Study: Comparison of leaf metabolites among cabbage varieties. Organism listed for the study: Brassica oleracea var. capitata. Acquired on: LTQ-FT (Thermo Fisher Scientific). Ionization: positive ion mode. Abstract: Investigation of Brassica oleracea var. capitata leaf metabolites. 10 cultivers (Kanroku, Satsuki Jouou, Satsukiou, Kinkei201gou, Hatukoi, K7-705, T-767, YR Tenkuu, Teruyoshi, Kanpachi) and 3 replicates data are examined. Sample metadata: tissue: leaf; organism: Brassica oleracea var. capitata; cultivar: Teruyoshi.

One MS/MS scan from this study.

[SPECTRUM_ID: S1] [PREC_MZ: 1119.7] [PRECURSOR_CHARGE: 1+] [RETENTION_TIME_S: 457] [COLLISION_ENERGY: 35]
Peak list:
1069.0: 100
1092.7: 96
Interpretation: Tentative composition C60H95N8O12+. Another ion of the same compound would help confirm this.
